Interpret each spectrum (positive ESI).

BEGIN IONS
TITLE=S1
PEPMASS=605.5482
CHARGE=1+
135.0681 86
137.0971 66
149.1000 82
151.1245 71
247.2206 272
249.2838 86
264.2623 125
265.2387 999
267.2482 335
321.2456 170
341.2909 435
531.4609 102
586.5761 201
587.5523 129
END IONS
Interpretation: Tentative composition C39H73O4+. A better scan would help confirm this. Some main peaks are unassigned, so the spectrum may be mixed. Observed at 24.1 min.

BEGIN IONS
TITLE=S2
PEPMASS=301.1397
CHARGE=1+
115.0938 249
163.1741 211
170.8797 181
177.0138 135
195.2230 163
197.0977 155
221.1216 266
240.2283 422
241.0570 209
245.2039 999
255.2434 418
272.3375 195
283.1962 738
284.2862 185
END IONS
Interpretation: Tentative composition C16H22NaO4+. A better scan would help confirm this. Observed at 24.1 min.

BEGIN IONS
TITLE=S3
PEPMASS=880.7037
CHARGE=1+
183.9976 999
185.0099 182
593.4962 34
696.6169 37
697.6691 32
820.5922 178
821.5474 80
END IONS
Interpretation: Tentative composition C52H97NO7P+. What was isolated is the M+2 isotope of that ion. Observed at 23.8 min.

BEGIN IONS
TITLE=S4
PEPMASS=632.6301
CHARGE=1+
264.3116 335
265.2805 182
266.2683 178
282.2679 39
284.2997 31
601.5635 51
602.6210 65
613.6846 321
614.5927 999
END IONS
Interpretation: The ion is C42H82NO2+. A better scan would help confirm this. Some main peaks are unassigned, so the spectrum may be mixed. Observed at 24.3 min.

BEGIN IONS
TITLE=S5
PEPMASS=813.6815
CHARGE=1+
184.0361 999 C4H11NO5P+
618.5802 33
753.5978 59
754.6683 40
783.4302 160
784.2562 117
795.7496 255
796.5831 39
END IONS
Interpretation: A weak lead: SM 42:2;O2, C47H93N2O6P, [M+H]+. A better scan would help confirm this. Observed at 23.6 min.

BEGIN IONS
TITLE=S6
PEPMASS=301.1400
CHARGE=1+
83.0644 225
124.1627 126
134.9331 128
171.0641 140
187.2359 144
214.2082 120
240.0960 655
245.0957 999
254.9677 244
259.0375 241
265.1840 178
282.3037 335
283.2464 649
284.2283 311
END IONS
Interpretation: Tentative composition C16H22NaO4+. A better scan would help confirm this. Observed at 22.9 min.

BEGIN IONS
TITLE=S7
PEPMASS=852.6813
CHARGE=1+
184.0400 999 C11H6NO2+
566.3745 31
792.5873 174
793.6198 90
852.6702 636
END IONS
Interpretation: C50H95NO7P+; most likely C50H94NO7P as [M+H]+. No structure assigned. Likely class: Glycerophospholipids. A better scan would help confirm this. Observed at 23.7 min.

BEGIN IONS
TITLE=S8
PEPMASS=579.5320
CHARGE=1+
95.0852 538 C7H11+
97.1008 220 C7H13+
109.1010 400 C8H13+
111.1166 105 C8H15+
123.1167 236 C9H15+
125.1323 35 C9H17+
137.1324 113 C10H17+
151.1480 45 C11H19+
165.1637 29 C12H21+
221.2260 30 C16H29+
239.2367 159 C16H31O+
249.2577 28 C18H33+
267.2680 85 C18H35O+
579.5338 999 C37H71O4+ (precursor)
END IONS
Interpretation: Tentative composition C37H71O4+. Observed at 24.1 min.

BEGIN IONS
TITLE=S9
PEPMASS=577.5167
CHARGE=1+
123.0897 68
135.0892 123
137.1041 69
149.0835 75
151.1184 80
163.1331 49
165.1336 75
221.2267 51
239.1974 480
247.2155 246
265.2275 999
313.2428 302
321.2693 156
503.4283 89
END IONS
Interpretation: The ion is C37H69O4+. A better scan would help confirm this. Some main peaks are unassigned, so the spectrum may be mixed. Observed at 23.1 min.

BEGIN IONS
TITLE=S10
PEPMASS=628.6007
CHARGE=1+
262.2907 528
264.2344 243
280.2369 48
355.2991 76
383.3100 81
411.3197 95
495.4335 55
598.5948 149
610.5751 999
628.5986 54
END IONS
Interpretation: The ion is C42H78NO2+. A better scan would help confirm this. Some main peaks are unassigned, so the spectrum may be mixed. Observed at 23.5 min.

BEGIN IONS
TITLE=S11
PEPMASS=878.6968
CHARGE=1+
184.0644 999
592.5158 53
695.6249 34
817.7629 35
818.6976 432
819.6649 174 C50H92O6P+ (loss of C2H5NO)
820.7416 101
END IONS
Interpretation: Tentative composition C52H97NO7P+. A better scan would help confirm this. Observed at 23.8 min.

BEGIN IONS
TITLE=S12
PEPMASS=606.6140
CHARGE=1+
236.2376 395 C16H30N+
237.2409 323
250.2534 70 C17H32N+
252.2693 141 C17H34N+
253.2724 121
254.2483 75 C16H32NO+
264.2688 999 C18H34N+
265.2719 965
266.2842 711 C18H36N+
282.2794 224 C18H36NO+
283.2826 208
284.2956 123 C18H38NO+
340.3577 284 C22H46NO+
588.6080 406 C40H78NO+ (loss of H2O)
END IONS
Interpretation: Tentative composition C40H80NO2+. A better scan would help confirm this. Observed at 24.3 min.
Chance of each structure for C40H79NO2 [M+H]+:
- N-[(E,2S,3R)-3-hydroxyoctadec-4-en-2-yl]docosanamide, CCCCCCCCCCCCCC=CC(O)C(C)NC(=O)CCCCCCCCCCCCCCCCCCCCC, p=26%
- not listed, p=74%

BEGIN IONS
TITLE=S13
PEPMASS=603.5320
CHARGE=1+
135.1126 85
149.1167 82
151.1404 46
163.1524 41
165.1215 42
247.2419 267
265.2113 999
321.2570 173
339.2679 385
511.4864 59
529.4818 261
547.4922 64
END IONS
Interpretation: Tentative composition C39H71O4+. Some main peaks are unassigned, so the spectrum may be mixed. Observed at 23.2 min.

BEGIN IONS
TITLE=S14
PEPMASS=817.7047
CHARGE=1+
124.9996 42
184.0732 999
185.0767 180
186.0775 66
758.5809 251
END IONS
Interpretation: Tentative composition C47H96N2O6P+. What was isolated is the M+2 isotope of that ion. Observed at 24.2 min.

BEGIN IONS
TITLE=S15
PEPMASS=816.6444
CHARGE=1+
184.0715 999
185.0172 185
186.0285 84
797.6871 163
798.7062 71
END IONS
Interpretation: The ion is C46H91NO8P+. Observed at 22.9 min.

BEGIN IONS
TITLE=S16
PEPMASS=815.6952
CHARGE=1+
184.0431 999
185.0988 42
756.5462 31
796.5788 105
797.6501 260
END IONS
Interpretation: A weak lead: SM 42:1;O2, C47H95N2O6P, [M+H]+. A better scan would help confirm this. Observed at 23.7 min.

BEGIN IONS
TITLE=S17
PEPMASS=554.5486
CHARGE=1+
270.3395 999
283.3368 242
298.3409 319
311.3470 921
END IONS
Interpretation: Tentative composition C35H72NO3+. A better scan would help confirm this. Observed at 23.8 min.

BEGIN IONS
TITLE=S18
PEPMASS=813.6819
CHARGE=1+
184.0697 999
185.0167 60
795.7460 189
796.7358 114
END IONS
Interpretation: Tentative composition C47H94N2O6P+. A better scan would help confirm this. Observed at 22.9 min.

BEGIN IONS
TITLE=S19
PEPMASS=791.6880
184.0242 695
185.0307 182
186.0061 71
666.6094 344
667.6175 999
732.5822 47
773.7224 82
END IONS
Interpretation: A weak lead: SM 40:0;O2, C45H93N2O6P, [M+H]+. What was isolated is the M+2 isotope of that ion. Observed at 23.5 min.

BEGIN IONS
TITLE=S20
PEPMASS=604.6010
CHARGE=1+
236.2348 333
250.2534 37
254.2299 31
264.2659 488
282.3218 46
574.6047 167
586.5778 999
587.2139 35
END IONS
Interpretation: Tentative composition C40H78NO2+. A better scan would help confirm this. Some main peaks are unassigned, so the spectrum may be mixed. Observed at 24.4 min.

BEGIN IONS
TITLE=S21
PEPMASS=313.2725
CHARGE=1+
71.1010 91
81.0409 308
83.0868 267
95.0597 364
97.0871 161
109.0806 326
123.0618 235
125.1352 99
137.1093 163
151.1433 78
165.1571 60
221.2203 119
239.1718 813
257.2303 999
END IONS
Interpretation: Tentative composition C19H37O3+. A better scan would help confirm this. Some main peaks are unassigned, so the spectrum may be mixed. Observed at 23.1 min.

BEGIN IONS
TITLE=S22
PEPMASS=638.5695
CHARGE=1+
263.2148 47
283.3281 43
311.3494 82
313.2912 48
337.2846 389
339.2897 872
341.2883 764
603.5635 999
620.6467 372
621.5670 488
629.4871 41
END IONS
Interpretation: The ion is C39H76NO5+. A better scan would help confirm this. Observed at 23.5 min.

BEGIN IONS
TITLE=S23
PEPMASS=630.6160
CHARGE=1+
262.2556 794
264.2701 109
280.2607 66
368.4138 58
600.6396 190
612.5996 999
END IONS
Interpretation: Tentative composition C42H80NO2+. Another ion of the same compound would help confirm this. Observed at 24.4 min.

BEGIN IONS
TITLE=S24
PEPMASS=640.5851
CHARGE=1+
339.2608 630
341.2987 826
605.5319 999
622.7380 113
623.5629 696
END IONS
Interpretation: Tentative composition C39H78NO5+. Observed at 24.1 min.

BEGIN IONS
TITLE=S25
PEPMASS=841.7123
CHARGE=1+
184.0376 999 C4H11NO5P+
780.6682 35
781.6514 209
782.6129 72
823.7204 307
END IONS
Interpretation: Likely the lipid SM 44:2;O2 (C49H97N2O6P, [M+H]+). A better scan would help confirm this. Observed at 23.9 min.

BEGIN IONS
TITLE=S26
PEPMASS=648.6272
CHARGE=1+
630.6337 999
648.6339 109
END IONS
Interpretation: Tentative composition C42H82NO3+. A better scan would help confirm this. Some main peaks are unassigned, so the spectrum may be mixed. Observed at 24.3 min.

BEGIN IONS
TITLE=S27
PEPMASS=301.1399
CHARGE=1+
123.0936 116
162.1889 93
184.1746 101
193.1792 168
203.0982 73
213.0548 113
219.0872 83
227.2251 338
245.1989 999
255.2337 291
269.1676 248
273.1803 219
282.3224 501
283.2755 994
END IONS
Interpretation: Tentative composition C16H22NaO4+. A better scan would help confirm this. Observed at 23.6 min.

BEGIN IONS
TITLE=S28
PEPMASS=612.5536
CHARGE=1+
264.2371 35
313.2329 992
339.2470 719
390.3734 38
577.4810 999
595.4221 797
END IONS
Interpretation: Tentative composition C37H74NO5+. Some main peaks are unassigned, so the spectrum may be mixed. Observed at 23.1 min.

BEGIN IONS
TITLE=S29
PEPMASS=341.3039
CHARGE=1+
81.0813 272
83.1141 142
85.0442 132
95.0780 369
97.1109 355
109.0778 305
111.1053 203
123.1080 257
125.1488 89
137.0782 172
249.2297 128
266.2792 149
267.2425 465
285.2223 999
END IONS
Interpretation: Tentative composition C21H41O3+. A better scan would help confirm this. Some main peaks are unassigned, so the spectrum may be mixed. Observed at 24.1 min.

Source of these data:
Organism or sample type: Homo sapiens
Study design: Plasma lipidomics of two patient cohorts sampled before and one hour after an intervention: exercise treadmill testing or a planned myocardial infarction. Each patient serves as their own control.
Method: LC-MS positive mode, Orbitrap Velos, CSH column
Extract: modified Folch chloroform/methanol
Material: plasma
Dataset: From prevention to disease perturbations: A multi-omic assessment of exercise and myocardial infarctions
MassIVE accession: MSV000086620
